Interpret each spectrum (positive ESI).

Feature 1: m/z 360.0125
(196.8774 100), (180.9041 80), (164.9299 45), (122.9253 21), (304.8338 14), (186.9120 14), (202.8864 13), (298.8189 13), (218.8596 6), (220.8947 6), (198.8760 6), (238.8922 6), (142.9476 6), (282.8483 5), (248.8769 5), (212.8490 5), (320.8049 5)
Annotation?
Likely inorganic or metal-containing ion. It comes off at 13 s.

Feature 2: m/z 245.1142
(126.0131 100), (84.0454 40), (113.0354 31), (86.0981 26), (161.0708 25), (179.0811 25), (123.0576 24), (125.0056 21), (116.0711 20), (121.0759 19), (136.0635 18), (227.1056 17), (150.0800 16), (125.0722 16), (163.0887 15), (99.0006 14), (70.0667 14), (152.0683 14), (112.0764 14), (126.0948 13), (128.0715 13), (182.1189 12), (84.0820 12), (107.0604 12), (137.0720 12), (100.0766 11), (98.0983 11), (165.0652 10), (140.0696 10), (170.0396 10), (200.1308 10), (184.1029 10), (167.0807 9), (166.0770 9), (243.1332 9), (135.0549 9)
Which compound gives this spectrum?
Likely formula C10H16N2O5 ([M+H]+, ion C10H17N2O5+). Likely class: Diazines. This scan alone may not settle the call. It comes off at 21 s.
Ranked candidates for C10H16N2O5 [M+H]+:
OCC(O)Cc1cnc(C(O)C(O)CO)cn1, p=13%
1-[6-(2,3-dihydroxypropyl)pyrazin-2-yl]propane-1,2,3-triol, OCC(O)Cc1cncc(C(O)C(O)CO)n1, p=9%
1-[6-(3,3-dihydroxypropyl)pyrazin-2-yl]propane-1,2,3-triol, OCC(O)C(O)c1cncc(CCC(O)O)n1, p=3%
other, p=75%
Annotated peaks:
227.1056 = C10H15N2O4+ loss of H2O
163.0887 = C9H11N2O+ loss of CH6O4
150.0800 = C8H10N2O+•
137.0720 = C7H9N2O+ loss of C3H8O4
136.0635 = C7H8N2O+•
128.0715 = C6H10NO2+ loss of C4H7NO3
125.0722 = C6H9N2O+ loss of C4H8O4
121.0759 = C7H9N2+ loss of C3H8O5
116.0711 = C5H10NO2+ loss of C5H7NO3
113.0354 = C4H5N2O2+ loss of C6H12O3
112.0764 = C6H10NO+ loss of C4H7NO4
107.0604 = C6H7N2+ loss of C4H10O5
100.0766 = C5H10NO+ loss of C5H7NO4
84.0820 = C5H10N+ loss of C5H7NO5
84.0454 = C4H6NO+ loss of C6H11NO4
70.0667 = C4H8N+ loss of C6H9NO5

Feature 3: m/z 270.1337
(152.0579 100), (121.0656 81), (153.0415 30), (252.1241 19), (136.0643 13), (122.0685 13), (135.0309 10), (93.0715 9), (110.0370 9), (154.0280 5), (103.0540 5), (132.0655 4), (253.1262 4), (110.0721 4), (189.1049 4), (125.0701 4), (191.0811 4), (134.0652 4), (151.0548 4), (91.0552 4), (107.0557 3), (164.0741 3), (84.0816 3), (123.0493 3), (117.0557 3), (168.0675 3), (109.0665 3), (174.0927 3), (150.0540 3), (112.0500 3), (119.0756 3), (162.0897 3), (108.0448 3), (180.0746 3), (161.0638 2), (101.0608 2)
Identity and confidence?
Precursor loses H2O to 252.1241. By mass alone: 93.0715 C7H9+. Formula: undetermined. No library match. It comes off at 28 s.

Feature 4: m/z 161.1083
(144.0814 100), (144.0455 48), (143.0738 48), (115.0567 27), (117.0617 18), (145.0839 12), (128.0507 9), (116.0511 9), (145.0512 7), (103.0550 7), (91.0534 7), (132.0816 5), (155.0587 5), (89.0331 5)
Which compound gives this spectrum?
[M+H]+ of C10H12N2, probably Tryptamine, NCCc1c[nH]c2ccccc12. Likely class: Indoles and derivatives. It comes off at 88 s.
Ranked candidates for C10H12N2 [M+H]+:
Tryptamine, NCCc1c[nH]c2ccccc12, p=79%
other, p=21%
Annotated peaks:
144.0814 = C10H10N+ loss of NH3
143.0738 = C10H9N+•
132.0816 = C9H10N+ loss of CH3N
116.0511 = C8H6N+ loss of C2H7N
103.0550 = C8H7+ loss of C2H6N2

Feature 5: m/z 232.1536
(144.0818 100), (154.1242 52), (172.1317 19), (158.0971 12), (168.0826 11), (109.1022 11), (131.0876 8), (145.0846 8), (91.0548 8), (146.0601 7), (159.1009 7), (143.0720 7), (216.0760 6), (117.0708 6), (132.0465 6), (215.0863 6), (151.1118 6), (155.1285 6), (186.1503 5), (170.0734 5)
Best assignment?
Tentative composition C11H22NO4+. This scan alone may not settle the call. It comes off at 159 s.
Annotated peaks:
186.1503 = C10H20NO2+ loss of CH2O2
154.1242 = C9H16NO+ loss of C2H6O3
151.1118 = C10H15O+ loss of CH7NO3
144.0818 = C10H10N+ loss of CH12O4
143.0720 = C7H11O3+ loss of C4H11NO
117.0708 = C9H9+ loss of C2H13NO4
109.1022 = C8H13+ loss of C3H9NO4
91.0548 = C7H7+ loss of C4H15NO4

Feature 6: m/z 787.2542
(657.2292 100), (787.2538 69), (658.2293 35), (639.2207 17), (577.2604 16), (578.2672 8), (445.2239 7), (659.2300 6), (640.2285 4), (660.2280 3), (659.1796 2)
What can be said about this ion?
Tentative composition C31H44N6O16P+. It comes off at 161 s.

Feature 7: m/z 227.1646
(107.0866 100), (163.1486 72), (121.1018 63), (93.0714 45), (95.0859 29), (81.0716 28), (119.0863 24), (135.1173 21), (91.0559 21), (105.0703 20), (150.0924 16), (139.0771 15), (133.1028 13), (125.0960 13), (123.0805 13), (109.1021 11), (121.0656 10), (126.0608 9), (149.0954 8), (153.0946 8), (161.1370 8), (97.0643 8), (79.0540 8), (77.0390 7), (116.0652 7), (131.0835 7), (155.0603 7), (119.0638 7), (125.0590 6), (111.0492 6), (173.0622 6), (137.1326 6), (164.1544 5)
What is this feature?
Likely formula C13H22O3 ([M+H]+, ion C13H23O3+). It comes off at 199 s.
Annotated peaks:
163.1486 = C12H19+ loss of CH2O2 + H2O
139.0771 = C8H11O2+ loss of C5H12O
137.1326 = C10H17+ loss of C3H6O3
135.1173 = C10H15+ loss of C3H8O3
133.1028 = C10H13+ loss of C3H10O3
125.0960 = C8H13O+ loss of C5H10O2
123.0805 = C8H11O+ loss of C5H12O2
121.1018 = C9H13+ loss of C4H10O3
121.0656 = C8H9O+ loss of C5H14O2
119.0863 = C9H11+ loss of C4H12O3
109.1021 = C8H13+ loss of C5H10O3
107.0866 = C8H11+ loss of C5H12O3
105.0703 = C8H9+ loss of C5H14O3
97.0643 = C6H9O+ loss of C7H14O2
95.0859 = C7H11+ loss of C6H12O3
93.0714 = C7H9+ loss of C6H14O3
91.0559 = C7H7+ loss of C6H16O3
79.0540 = C6H7+ loss of C7H16O3
77.0390 = C6H5+ loss of C7H18O3

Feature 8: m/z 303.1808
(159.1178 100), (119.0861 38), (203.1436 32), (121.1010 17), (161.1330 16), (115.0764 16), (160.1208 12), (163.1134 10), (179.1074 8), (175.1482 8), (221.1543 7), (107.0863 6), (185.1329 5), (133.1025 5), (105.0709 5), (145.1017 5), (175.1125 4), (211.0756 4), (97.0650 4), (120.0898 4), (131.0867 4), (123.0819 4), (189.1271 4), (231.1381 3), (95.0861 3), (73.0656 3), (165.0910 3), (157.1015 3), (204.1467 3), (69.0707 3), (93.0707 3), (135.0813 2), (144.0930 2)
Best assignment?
Likely formula C15H26O6 ([M+H]+, ion C15H27O6+). It comes off at 201 s.
Annotated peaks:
221.1543 = C14H21O2+ loss of CH6O4
203.1436 = C14H19O+ loss of CH8O5
185.1329 = C14H17+ loss of CH10O6
175.1482 = C13H19+ loss of C2H8O6
175.1125 = C12H15O+ loss of C3H12O5
163.1134 = C11H15O+ loss of C4H12O5
161.1330 = C12H17+ loss of C3H10O6
159.1178 = C12H15+ loss of C3H12O6
145.1017 = C11H13+ loss of C4H14O6
133.1025 = C10H13+ loss of C5H14O6
121.1010 = C9H13+ loss of C6H14O6
119.0861 = C9H11+ loss of C6H16O6
115.0764 = C6H11O2+ loss of C9H16O4
107.0863 = C8H11+ loss of C7H16O6
105.0709 = C8H9+ loss of C7H18O6
97.0650 = C6H9O+

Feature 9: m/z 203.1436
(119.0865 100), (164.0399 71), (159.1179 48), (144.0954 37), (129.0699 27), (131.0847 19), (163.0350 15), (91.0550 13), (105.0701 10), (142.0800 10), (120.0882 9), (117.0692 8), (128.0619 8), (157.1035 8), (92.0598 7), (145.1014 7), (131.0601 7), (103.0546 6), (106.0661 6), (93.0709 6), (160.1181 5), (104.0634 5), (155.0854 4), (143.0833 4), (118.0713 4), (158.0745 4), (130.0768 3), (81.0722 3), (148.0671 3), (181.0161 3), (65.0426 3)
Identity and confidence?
Tentative composition C14H19O+. Another ion of the same compound would help confirm this. It comes off at 201 s.
Annotated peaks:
159.1179 = C12H15+ loss of C2H4O
155.0854 = C12H11+ loss of C2H8O
129.0699 = C10H9+ loss of C4H10O
119.0865 = C9H11+ loss of C5H8O
105.0701 = C8H9+ loss of C6H10O
103.0546 = C8H7+ loss of C6H12O
93.0709 = C7H9+ loss of C7H10O
91.0550 = C7H7+ loss of C7H12O

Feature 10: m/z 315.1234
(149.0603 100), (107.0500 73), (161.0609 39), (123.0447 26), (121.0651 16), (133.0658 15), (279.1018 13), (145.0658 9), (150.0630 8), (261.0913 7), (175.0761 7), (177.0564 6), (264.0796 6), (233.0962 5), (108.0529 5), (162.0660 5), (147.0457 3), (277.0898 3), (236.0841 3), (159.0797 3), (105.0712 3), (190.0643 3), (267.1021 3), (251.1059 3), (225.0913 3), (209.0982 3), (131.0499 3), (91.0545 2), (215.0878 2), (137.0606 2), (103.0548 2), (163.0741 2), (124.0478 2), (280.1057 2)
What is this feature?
Likely formula C18H18O5 ([M+H]+, ion C18H19O5+). Likely class: Furanoid lignans. It comes off at 232 s.
Ranked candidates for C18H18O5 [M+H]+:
4-Hydroxyenterolactone, O=C1OCC(Cc2cccc(O)c2)C1Cc1ccc(O)c(O)c1, p=23%
4'-Hydroxyenterolactone, O=C1OCC(Cc2ccc(O)c(O)c2)C1Cc1cccc(O)c1, p=20%
5-Hydroxyenterolactone, O=C1OCC(Cc2cccc(O)c2)C1Cc1cc(O)cc(O)c1, p=6%
2'-Hydroxyenterolactone, O=C1OCC(Cc2cccc(O)c2O)C1Cc1cccc(O)c1, p=5%
other, p=46%
Annotated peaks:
279.1018 = C18H15O3+ loss of 2 H2O
261.0913 = C18H13O2+ loss of 3 H2O
233.0962 = C17H13O+ loss of CH6O4
177.0564 = C10H9O3+ loss of C8H10O2
175.0761 = C11H11O2+ loss of C7H8O3
161.0609 = C10H9O2+ loss of C8H10O3
149.0603 = C9H9O2+ loss of C9H10O3
145.0658 = C10H9O+ loss of C8H10O4
133.0658 = C9H9O+ loss of C9H10O4
123.0447 = C7H7O2+ loss of C11H12O3
121.0651 = C8H9O+ loss of C10H10O4
107.0500 = C7H7O+

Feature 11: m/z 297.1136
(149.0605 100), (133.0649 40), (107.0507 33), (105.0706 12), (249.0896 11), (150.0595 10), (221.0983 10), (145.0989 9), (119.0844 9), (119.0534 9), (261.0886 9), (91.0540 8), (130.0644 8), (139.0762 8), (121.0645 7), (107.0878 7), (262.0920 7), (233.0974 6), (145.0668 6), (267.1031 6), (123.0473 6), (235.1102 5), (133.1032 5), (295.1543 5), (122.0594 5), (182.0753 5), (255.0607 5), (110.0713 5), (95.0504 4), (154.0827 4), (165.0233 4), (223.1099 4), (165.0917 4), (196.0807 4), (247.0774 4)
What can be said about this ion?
Tentative composition C18H17O4+. It comes off at 232 s.
Annotated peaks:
267.1031 = C17H15O3+ loss of CH2O
247.0774 = C17H11O2+ loss of CH6O2
233.0974 = C17H13O+ loss of CH2O2 + H2O
221.0983 = C16H13O+ loss of C2H4O3
165.0917 = C10H13O2+ loss of C8H4O2
149.0605 = C9H9O2+ loss of C9H8O2
139.0762 = C8H11O2+ loss of C10H6O2
133.0649 = C9H9O+ loss of C9H8O3
121.0645 = C8H9O+ loss of C10H8O3
107.0507 = C7H7O+ loss of C11H10O3
105.0706 = C8H9+ loss of C10H8O4
95.0504 = C6H7O+
91.0540 = C7H7+

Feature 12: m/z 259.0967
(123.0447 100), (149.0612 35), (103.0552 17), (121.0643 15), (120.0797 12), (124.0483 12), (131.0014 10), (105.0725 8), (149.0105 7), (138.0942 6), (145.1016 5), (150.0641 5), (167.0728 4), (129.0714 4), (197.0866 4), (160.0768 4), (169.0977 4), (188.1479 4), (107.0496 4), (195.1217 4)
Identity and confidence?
By mass alone: 145.1016 C11H13+, 103.0552 C8H7+. Formula: undetermined. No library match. It comes off at 240 s.

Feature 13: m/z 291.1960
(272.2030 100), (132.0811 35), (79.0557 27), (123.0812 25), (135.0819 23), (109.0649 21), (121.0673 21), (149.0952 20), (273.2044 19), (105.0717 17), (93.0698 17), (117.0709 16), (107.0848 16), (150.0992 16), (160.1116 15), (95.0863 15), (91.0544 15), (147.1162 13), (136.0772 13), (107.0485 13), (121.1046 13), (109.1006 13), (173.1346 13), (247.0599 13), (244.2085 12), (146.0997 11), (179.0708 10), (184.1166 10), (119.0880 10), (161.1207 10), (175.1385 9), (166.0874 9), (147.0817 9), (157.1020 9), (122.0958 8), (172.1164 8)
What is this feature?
Tentative composition C18H27O3+. This scan alone may not settle the call. It comes off at 247 s.

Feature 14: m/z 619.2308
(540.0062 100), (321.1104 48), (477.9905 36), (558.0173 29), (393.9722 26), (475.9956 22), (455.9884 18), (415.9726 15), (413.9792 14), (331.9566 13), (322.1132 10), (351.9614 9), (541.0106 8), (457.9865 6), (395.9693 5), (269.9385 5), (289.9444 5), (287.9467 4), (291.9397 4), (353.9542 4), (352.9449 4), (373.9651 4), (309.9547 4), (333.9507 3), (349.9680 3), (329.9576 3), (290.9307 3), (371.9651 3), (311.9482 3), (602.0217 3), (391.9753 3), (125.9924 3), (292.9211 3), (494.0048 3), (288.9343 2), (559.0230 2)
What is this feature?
Ion formula C36H36NaO8+; adduct and structure open. Another ion of the same compound would help confirm this. Much of the strong signal is not assigned to this ion. It comes off at 270 s.

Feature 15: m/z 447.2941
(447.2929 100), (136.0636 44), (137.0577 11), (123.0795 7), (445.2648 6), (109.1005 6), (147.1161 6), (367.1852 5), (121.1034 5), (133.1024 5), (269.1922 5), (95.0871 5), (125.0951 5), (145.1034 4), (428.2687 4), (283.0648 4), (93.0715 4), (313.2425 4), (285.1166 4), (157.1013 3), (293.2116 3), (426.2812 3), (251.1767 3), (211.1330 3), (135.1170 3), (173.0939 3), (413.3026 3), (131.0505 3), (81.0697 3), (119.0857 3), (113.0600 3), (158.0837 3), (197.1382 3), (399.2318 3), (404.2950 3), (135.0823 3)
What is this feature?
By mass alone: 135.1170 C10H15+, 135.0823 C9H11O+, 133.1024 C10H13+, 119.0857 C9H11+, 95.0871 C7H11+, 93.0715 C7H9+. Formula: undetermined. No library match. It comes off at 277 s.

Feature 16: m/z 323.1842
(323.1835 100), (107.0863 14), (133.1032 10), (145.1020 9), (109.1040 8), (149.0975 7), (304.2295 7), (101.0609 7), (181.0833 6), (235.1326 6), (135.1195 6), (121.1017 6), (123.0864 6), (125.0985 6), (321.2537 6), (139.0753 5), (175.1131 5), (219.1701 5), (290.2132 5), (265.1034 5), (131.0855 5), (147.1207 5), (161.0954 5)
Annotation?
Ion formula C16H28NaO5+; adduct and structure open. Another ion of the same compound would help confirm this. It comes off at 293 s.

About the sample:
Sample origin: Diceros bicornis
Instrument: maXis
Preparation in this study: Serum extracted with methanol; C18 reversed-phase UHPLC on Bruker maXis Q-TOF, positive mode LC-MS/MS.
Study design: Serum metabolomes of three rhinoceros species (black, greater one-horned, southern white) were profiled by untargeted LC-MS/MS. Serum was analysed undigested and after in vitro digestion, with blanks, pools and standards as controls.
Extract: methanol
Material: serum
Dataset: SD Zoo - Rhino serum - 2020
